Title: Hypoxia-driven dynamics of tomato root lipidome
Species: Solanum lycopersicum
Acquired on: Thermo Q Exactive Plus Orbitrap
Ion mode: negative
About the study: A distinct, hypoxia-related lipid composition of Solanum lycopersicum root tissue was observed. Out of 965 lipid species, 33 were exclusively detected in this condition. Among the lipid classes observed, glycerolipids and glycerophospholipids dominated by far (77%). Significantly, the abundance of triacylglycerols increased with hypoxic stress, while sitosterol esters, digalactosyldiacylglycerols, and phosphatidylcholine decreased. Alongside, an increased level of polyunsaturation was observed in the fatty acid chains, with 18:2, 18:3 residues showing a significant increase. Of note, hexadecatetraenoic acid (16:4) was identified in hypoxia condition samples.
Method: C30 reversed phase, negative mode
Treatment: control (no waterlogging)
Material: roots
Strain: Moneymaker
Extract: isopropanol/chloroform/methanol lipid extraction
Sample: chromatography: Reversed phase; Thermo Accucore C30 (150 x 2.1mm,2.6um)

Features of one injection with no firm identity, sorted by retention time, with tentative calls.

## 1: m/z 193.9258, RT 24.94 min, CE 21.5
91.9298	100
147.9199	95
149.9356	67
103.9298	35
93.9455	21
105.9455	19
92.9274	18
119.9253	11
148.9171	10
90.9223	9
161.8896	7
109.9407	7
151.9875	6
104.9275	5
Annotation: Likely inorganic or metal-containing ion. Confidence 0.80.

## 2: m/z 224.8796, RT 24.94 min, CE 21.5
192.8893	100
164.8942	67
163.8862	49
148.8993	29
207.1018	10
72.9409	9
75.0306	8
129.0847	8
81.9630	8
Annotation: Likely inorganic or metal-containing ion. Confidence 0.80.

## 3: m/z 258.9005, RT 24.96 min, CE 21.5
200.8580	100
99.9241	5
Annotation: Likely inorganic or metal-containing ion. This scan alone may not settle the call. Confidence 0.78.

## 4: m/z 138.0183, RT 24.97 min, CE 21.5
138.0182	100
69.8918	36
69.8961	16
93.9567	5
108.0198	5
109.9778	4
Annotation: Likely inorganic or metal-containing ion. Confidence 0.80.

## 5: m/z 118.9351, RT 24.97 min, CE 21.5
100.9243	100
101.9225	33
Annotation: Likely inorganic or metal-containing ion. This scan alone may not settle the call. Confidence 0.78. The spectrum may be mixed.

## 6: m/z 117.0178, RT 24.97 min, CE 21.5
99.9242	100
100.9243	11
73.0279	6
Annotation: Likely inorganic or metal-containing ion. Confidence 0.80. The spectrum may be mixed.

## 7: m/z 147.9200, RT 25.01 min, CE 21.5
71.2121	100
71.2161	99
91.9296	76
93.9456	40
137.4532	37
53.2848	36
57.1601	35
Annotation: Likely inorganic or metal-containing ion. This scan alone may not settle the call. Confidence 0.78.

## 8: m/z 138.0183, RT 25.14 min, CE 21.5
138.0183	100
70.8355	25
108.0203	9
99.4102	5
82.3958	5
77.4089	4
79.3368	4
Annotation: Likely inorganic or metal-containing ion. This scan alone may not settle the call. Confidence 0.78.

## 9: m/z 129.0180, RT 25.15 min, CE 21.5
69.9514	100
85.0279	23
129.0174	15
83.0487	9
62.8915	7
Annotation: Likely inorganic or metal-containing ion. Confidence 0.65. The spectrum may be mixed.

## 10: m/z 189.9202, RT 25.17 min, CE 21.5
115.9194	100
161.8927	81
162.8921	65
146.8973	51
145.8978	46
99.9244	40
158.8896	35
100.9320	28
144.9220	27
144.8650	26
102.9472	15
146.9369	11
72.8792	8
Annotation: Likely inorganic or metal-containing ion. Confidence 0.80.

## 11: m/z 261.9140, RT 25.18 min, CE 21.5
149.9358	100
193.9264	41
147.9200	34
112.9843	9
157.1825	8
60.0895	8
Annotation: Likely inorganic or metal-containing ion. Confidence 0.80.

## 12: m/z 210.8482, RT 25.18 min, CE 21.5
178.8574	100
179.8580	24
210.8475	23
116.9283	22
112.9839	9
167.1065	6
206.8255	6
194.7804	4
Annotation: Likely inorganic or metal-containing ion. Confidence 0.80.

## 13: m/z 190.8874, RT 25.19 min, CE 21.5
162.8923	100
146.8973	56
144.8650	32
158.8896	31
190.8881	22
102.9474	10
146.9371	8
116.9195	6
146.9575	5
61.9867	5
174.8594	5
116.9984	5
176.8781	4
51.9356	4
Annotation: Likely inorganic or metal-containing ion. Confidence 0.80. The spectrum may be mixed.

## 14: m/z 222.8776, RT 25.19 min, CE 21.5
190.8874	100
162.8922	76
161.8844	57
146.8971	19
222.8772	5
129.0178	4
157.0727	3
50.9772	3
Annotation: Likely inorganic or metal-containing ion. Confidence 0.80.

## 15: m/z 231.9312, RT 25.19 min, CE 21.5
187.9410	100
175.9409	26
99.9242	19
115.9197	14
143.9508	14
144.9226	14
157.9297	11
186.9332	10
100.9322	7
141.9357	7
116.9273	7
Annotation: Likely inorganic or metal-containing ion. Confidence 0.80.
